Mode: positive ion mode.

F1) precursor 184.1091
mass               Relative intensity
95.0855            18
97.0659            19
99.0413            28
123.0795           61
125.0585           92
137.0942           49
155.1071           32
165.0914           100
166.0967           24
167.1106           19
By mass alone: 155.1071 C9H15O2+, 95.0855 C7H11+. Formula: undetermined. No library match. RT = 87 s

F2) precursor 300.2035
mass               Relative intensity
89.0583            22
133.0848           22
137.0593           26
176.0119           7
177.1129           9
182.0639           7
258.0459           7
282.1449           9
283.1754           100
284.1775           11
Precursor loses NH3 to 283.1754. Formula: undetermined. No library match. RT = 96 s

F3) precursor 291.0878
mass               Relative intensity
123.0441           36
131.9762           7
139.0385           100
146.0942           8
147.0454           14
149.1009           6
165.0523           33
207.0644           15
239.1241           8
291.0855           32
Composition C15H15O6+; not identified further. A better scan would help confirm this. RT = 97 s.
Candidates for C15H14O6 [M+H]+, with the chance of each: epicatechin, Oc1cc(O)c2c(c1)OC(c1ccc(O)c(O)c1)C(O)C2 23%; Robinetinidol, Oc1ccc2c(c1)OC(c1cc(O)c(O)c(O)c1)C(O)C2 3%; other 74%

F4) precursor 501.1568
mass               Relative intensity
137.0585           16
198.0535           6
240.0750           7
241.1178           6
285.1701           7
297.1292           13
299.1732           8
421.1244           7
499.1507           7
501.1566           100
Tentative composition C20H30NaO13+. A better scan would help confirm this. RT = 100 s

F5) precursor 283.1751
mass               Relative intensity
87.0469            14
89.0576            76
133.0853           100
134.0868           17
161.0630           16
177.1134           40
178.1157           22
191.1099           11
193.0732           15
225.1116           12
[M+H]+ of C12H26O7; best candidate, uncertain: Hexaethylene glycol, OCCOCCOCCOCCOCCOCCO. RT = 101 s

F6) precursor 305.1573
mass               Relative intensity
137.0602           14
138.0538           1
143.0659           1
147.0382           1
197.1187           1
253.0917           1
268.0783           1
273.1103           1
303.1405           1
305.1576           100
[M+Na]+ of C12H26O7; best candidate, uncertain: Hexaethylene glycol, OCCOCCOCCOCCOCCOCCO. Another ion of the same compound would help confirm this. RT = 102 s

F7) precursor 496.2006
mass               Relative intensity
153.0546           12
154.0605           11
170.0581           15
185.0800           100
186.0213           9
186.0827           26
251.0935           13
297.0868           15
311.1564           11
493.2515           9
Likely formula C20H30O13 ([M+NH4]+, ion C20H34NO13+). A better scan would help confirm this. RT = 105 s

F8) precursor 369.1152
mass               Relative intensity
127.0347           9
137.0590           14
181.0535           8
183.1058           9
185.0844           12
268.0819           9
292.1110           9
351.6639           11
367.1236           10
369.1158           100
Tentative composition C15H22NaO9+. A better scan would help confirm this. RT = 108 s

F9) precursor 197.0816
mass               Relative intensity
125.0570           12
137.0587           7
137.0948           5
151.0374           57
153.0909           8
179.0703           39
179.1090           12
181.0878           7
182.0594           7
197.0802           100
Precursor loses H2O to 179.0703, CO2 to 153.0909. Composition C10H13O4+; not identified further. A better scan would help confirm this. RT = 111 s

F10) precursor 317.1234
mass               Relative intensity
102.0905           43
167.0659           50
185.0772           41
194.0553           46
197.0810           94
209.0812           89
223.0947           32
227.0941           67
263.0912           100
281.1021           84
Precursor loses 2 H2O to 281.1021, 3 H2O to 263.0912. Likely formula C14H20O8 ([M+H]+, ion C14H21O8+). RT = 112 s

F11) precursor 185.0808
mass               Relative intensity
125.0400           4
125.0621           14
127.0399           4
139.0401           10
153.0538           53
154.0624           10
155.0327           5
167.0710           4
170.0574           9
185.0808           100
Precursor loses CH4O to 153.0538. [M+H]+ of C9H12O4; probably 3,4,5-Trimethoxyphenol, COc1cc(O)cc(OC)c1OC or a near isomer. Class: Phenols. A better scan would help confirm this. RT = 114 s.
Candidates for C9H12O4 [M+H]+, with the chance of each: 3,4,5-Trimethoxyphenol, COc1cc(O)cc(OC)c1OC 21%; 2,4,5-trimethoxyphenol, COc1cc(OC)c(OC)cc1O 5%; 2,3,5-trimethoxyphenol, COc1cc(O)c(OC)c(OC)c1 4%; other 70%

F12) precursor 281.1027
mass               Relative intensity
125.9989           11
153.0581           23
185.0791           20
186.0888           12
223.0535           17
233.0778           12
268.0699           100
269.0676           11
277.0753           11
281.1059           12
Tentative composition C14H17O6+. A better scan would help confirm this. Some main peaks are unassigned, so the spectrum may be mixed. RT = 114 s

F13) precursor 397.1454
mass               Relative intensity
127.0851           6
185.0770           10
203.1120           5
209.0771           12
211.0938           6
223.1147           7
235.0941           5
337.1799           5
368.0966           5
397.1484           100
Tentative composition C17H26NaO9+. A better scan would help confirm this. RT = 116 s

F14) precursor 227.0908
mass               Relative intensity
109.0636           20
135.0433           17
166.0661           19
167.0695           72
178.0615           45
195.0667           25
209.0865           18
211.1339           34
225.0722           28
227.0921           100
Precursor loses C2H4O2 to 167.0695. Main product ions: 167.0695 C9H11O3+, 109.0636 C7H9O+. Tentative composition C11H15O5+. RT = 117 s

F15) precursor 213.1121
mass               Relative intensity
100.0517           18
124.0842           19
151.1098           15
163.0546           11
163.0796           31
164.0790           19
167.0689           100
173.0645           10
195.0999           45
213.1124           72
Precursor loses C2H6O to 167.0689. Tentative composition C11H17O4+. RT = 118 s

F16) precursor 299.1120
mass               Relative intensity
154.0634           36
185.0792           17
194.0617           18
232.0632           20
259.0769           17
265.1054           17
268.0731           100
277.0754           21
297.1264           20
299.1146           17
Tentative composition C14H19O7+. A better scan would help confirm this. Some main peaks are unassigned, so the spectrum may be mixed. RT = 118 s

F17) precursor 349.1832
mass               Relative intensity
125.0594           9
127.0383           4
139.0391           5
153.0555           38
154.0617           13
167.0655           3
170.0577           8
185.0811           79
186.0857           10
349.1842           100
[M+Na]+ of C14H30O8; a weak lead is heptaethylene glycol, OCCOCCOCCOCCOCCOCCOCCO or something close to it. Another ion of the same compound would help confirm this. RT = 118 s

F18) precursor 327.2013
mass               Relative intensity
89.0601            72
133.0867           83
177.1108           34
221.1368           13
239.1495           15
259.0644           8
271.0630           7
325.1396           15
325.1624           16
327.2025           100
Tentative composition C14H31O8+. RT = 121 s

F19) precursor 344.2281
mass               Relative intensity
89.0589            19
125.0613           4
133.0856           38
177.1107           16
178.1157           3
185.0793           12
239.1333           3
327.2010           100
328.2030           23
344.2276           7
Precursor loses NH3 to 327.2010. [M+NH4]+ of C14H30O8; best candidate, uncertain: heptaethylene glycol, OCCOCCOCCOCCOCCOCCOCCO. A better scan would help confirm this. RT = 122 s.
Candidates for C14H30O8 [M+NH4]+, with the chance of each: heptaethylene glycol, OCCOCCOCCOCCOCCOCCOCCO 54%; other 46%

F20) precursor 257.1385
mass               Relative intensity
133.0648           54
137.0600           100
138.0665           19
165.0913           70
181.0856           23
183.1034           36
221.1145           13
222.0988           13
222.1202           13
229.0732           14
Tentative composition C13H21O5+. RT = 123 s.
Candidates for C13H20O5 [M+H]+, with the chance of each: 2-[4-(3-Hydroxypropyl)-2-methoxyphenoxy]-1,3-propanediol, COc1cc(CCCO)ccc1OC(CO)CO 15%; other 85%

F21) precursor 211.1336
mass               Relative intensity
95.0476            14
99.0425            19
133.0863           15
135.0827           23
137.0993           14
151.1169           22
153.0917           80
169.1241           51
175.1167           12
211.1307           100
Formula: undetermined. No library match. RT = 123 s

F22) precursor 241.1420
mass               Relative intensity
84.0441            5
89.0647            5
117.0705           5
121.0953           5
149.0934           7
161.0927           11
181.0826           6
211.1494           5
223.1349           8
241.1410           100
Formula: undetermined. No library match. RT = 124 s

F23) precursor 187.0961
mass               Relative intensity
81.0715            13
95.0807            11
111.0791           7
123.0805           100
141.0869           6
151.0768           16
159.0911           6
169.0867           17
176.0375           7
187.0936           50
Precursor loses CH2O2 + H2O to 123.0805. By mass alone: 123.0805 C8H11O+. Ranked ion formulas (unconfirmed): C9H15O4+ 0.51. Top candidate: [M+H]+ of C9H14O4. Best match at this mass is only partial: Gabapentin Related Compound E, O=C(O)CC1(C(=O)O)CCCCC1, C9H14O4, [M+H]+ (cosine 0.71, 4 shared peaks). RT = 126 s

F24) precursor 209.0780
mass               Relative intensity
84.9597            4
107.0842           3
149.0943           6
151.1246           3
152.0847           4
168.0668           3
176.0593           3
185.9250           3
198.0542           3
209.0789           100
Composition C9H14NaO4+; not identified further. Another ion of the same compound would help confirm this. RT = 127 s

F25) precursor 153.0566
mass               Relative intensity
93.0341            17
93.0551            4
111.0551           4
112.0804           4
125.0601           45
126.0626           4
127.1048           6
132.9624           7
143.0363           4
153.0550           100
By mass alone: 125.0601 C7H9O2+, 93.0551 C3H9O3+, 93.0341 C6H5O+. Formula: undetermined. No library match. RT = 129 s

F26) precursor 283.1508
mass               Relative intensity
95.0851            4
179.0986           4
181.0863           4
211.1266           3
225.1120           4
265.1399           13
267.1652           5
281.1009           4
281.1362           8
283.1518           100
Precursor loses H2O to 265.1399. Tentative composition C13H24NaO5+. A better scan would help confirm this. RT = 129 s

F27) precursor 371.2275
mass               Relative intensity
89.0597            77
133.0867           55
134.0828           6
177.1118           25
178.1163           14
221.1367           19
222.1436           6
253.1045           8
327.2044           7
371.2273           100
Tentative composition C16H35O9+. RT = 132 s

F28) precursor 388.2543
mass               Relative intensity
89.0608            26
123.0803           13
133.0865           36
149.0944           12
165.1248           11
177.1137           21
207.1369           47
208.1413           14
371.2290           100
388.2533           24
Tentative composition C16H38NO9+. A better scan would help confirm this. RT = 132 s

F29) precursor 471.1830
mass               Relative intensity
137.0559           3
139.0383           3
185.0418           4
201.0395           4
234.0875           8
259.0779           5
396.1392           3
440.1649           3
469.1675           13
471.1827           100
Tentative composition C20H32NaO11+. Another ion of the same compound would help confirm this. RT = 134 s

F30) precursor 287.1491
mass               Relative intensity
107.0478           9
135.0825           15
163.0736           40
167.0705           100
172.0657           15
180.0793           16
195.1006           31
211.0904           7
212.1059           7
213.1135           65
Tentative composition C14H23O6+. A better scan would help confirm this. RT = 135 s

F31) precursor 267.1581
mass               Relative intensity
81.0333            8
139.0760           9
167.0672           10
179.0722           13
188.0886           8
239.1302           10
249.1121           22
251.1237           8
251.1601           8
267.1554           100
By mass alone: 81.0333 C5H5O+. Formula: undetermined. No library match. RT = 136 s

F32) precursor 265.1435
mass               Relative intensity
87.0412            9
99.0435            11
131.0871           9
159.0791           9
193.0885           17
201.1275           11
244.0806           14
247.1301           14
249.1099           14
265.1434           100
Precursor loses CH2O2 + H2O to 201.1275. Composition C15H21O4+; not identified further. RT = 137 s

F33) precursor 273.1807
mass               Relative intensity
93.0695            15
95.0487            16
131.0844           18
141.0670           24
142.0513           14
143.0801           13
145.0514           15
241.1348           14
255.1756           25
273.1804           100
Tentative composition C13H25N2O4+. A better scan would help confirm this. RT = 137 s

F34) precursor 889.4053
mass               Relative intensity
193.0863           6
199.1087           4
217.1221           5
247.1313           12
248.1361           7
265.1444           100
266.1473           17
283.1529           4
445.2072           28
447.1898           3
Tentative composition C42H65O20+. RT = 139 s
